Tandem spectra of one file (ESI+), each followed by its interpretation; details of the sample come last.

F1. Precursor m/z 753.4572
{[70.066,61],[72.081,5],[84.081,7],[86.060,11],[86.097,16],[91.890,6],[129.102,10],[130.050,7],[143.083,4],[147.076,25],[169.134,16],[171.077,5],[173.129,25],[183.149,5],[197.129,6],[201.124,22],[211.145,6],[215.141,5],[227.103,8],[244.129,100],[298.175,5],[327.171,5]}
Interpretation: Small ions: 173.129 C8H17N2O2+, 171.077 C7H11N2O3+, 169.134 C9H17N2O+, 147.076 C5H11N2O3+, 130.050 C5H8NO3+, 129.102 C6H13N2O+, 86.097 C5H12N+, 86.060 C4H8NO+, 84.081 C5H10N+, 72.081 C4H10N+, 70.066 C4H8N+. Often a marker: 86.097 (leucine or isoleucine immonium), 70.066 (proline immonium); isomers are possible. No formula scored well. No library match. Observed at 278 s.

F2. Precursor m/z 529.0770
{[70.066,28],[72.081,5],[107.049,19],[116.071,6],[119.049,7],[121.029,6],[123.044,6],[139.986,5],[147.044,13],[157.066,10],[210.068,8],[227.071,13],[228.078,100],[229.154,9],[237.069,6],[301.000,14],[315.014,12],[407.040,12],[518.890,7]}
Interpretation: Small ions: 123.044 C7H7O2+, 116.071 C5H10NO2+, 107.049 C7H7O+, 72.081 C4H10N+, 70.066 C4H8N+. Often a marker: 70.066 (proline immonium); isomers are possible. No formula scored well. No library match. Observed at 366 s.

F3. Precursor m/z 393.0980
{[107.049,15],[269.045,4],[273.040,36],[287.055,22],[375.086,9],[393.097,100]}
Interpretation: Best ion formula, uncertain: C22H17O7+. Observed at 458 s.
Peak assignments: 107.049 C7H7O+ | 269.045 C15H9O5+ loss of C7H8O2 | 273.040 C14H9O6+ loss of C8H8O | 287.055 C15H11O6+ loss of C7H6O | 375.086 C22H15O6+ loss of H2O | 393.097 C22H17O7+ (precursor)

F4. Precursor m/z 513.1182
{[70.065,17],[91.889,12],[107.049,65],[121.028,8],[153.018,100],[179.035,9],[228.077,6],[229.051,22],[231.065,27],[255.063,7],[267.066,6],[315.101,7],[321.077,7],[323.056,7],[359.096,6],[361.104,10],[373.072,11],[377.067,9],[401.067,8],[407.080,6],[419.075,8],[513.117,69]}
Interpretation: Small ions: 107.049 C7H7O+, 70.065 C4H8N+. Often a marker: 70.065 (proline immonium); isomers are possible. No formula scored well. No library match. Observed at 446 s.

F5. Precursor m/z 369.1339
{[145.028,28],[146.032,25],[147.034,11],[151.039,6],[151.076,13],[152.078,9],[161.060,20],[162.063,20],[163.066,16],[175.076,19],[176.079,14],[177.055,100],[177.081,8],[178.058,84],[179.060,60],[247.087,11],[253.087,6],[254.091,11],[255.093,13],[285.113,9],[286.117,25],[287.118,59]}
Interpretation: [M+H]+ of C21H20O6; probably curcumin, COc1cc(C=CC(=O)CC(=O)C=Cc2ccc(O)c(OC)c2)ccc1O or a near isomer. Some main peaks are unassigned, so the spectrum may be mixed. Observed at 493 s.

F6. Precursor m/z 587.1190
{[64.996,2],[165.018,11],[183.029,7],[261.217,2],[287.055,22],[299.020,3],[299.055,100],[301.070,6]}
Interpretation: Tentative formulas, best first: C31H23O12+ (85% of fragment height). If right, neutral C31H22O12, [M+H]+. Assuming C31H23O12+: fragment formulas: 301.070 C16H13O6+, 299.055 C16H11O6+, 287.055 C15H11O6+, 183.029 C8H7O5+, 165.018 C8H5O4+. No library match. Observed at 536 s.

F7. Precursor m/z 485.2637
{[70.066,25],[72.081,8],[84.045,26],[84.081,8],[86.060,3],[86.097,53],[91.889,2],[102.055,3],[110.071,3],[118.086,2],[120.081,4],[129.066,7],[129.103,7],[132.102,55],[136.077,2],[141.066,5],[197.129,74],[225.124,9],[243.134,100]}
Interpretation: Best ion formula, uncertain: C22H37N4O8+. Observed at 231 s.
Peak assignments: 70.066 C4H8N+ | 72.081 C4H10N+ | 84.045 C4H6NO+ | 84.081 C5H10N+ | 86.097 C5H12N+ | 129.066 C5H9N2O2+ | 129.103 C6H13N2O+ | 132.102 C6H14NO2+ | 141.066 C6H9N2O2+ | 197.129 C10H17N2O2+ | 225.124 C11H17N2O3+ | 243.134 C11H19N2O4+

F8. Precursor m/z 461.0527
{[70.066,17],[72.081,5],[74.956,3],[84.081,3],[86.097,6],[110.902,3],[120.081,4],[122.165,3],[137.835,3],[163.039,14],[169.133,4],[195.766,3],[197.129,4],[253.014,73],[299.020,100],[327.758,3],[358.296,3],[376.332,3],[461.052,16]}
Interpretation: Small ions: 86.097 C5H12N+, 70.066 C4H8N+. Often a marker: 70.066 (proline immonium); isomers are possible. No formula scored well. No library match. Observed at 336 s.

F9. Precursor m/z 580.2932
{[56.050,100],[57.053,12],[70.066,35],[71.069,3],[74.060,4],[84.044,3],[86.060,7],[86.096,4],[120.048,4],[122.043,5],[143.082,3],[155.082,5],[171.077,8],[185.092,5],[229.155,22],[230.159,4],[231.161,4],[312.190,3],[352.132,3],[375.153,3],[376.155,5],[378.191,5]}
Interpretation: Best ion formula, uncertain: C34H38N5O4+. Observed at 112 s.
Peak assignments: 56.050 C3H6N+ | 70.066 C4H8N+ | 86.060 C4H8NO+ | 155.082 C7H11N2O2+ | 171.077 C7H11N2O3+ | 185.092 C8H13N2O3+ | 229.155 C11H21N2O3+

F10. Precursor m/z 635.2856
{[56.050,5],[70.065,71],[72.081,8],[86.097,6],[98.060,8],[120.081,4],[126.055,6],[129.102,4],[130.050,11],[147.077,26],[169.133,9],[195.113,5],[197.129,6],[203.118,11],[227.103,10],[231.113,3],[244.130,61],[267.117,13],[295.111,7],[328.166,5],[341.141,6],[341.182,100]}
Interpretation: Best ion formula, uncertain: C29H43N6O8S+. Observed at 244 s.
Peak assignments: 56.050 C3H6N+ | 70.065 C4H8N+ | 72.081 C4H10N+ | 86.097 C5H12N+ | 98.060 C5H8NO+ | 126.055 C6H8NO2+ | 129.102 C6H13N2O+ | 130.050 C5H8NO3+ | 147.077 C5H11N2O3+ | 169.133 C9H17N2O+ | 195.113 C10H15N2O2+ | 197.129 C10H17N2O2+ | 203.118 C12H15N2O+ | 227.103 C10H15N2O4+ | 244.130 C10H18N3O4+ | 341.182 C15H25N4O5+

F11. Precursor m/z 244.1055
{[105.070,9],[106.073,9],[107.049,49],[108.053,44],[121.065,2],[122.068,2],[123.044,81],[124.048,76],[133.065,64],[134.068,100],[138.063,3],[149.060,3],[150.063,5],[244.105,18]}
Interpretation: Composition C15H15O3+; not identified further. What was isolated is the M+1 isotope of that ion. Observed at 467 s.

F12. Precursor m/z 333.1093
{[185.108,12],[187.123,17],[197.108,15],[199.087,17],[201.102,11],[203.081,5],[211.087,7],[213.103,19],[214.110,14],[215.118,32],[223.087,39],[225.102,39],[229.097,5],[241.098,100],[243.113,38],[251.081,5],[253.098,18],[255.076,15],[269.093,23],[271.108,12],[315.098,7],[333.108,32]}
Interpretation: Likely formula C16H16N2O6 ([M+H]+, ion C16H17N2O6+). Observed at 333 s.
Peak assignments: 185.108 C12H13N2+ loss of C4H4O6 | 187.123 C12H15N2+ loss of C4H2O6 | 197.108 C13H13N2+ loss of C3H4O6 | 199.087 C12H11N2O+ loss of C4H6O5 | 201.102 C12H13N2O+ loss of C4H4O5 | 203.081 C11H11N2O2+ loss of C5H6O4 | 211.087 C13H11N2O+ loss of C3H6O5 | 213.103 C13H13N2O+ loss of C3H4O5 | 214.110 C13H14N2O+• | 215.118 C13H15N2O+ loss of C3H2O5 | 223.087 C14H11N2O+ loss of C2H6O5 | 225.102 C14H13N2O+ loss of C2H4O5 | 229.097 C13H13N2O2+ loss of C3H4O4 | 241.098 C14H13N2O2+ loss of C2H4O4 | 243.113 C14H15N2O2+ loss of C2H2O4 | 251.081 C15H11N2O2+ loss of CH6O4 | 253.098 C15H13N2O2+ loss of CH4O4 | 255.076 C14H11N2O3+ loss of C2H6O3 | 269.093 C15H13N2O3+ loss of CH2O2 + H2O | 271.108 C15H15N2O3+ loss of CH2O3 | 315.098 C16H15N2O5+ loss of H2O | 333.108 C16H17N2O6+ (precursor)

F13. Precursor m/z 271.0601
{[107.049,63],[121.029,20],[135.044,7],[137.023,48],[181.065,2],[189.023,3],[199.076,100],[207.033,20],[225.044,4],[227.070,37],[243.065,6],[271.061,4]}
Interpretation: Best ion formula, uncertain: C15H11O5+. Observed at 391 s.
Peak assignments: 107.049 C7H7O+ loss of C8H4O4 | 121.029 C7H5O2+ loss of C8H6O3 | 135.044 C8H7O2+ loss of C7H4O3 | 137.023 C7H5O3+ loss of C8H6O2 | 199.076 C13H11O2+ loss of C2O3 | 227.070 C14H11O3+ loss of CO2 | 243.065 C14H11O4+ loss of CO | 271.061 C15H11O5+ (precursor)

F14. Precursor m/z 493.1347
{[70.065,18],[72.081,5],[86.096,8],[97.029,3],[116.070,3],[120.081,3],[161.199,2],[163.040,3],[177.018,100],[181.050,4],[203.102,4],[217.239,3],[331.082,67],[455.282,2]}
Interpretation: Losses from the precursor: C6H10O5 to 331.082. Small ions: 86.096 C5H12N+, 70.065 C4H8N+. Often a marker: 70.065 (proline immonium); isomers are possible. No formula scored well. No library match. Observed at 338 s.

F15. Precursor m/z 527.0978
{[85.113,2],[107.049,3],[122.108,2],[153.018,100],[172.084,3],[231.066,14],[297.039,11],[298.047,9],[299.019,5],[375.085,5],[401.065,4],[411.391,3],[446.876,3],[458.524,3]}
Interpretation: Likely formula C29H18O10 ([M+H]+, ion C29H19O10+). Observed at 534 s.
Peak assignments: 153.018 C7H5O4+ | 231.066 C13H11O4+ | 297.039 C16H9O6+

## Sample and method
Instrument: Q Exactive
Preparation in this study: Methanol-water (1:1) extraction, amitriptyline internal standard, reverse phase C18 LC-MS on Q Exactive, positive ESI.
Time: 12 h
Medium: diluted BHI
Setting: anaerobic
Method: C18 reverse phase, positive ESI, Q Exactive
Treatment: reference chemical mix
Run type: medium control
Extract: methanol-water (1:1)
Study: Bacteroides thetaiotaomicron
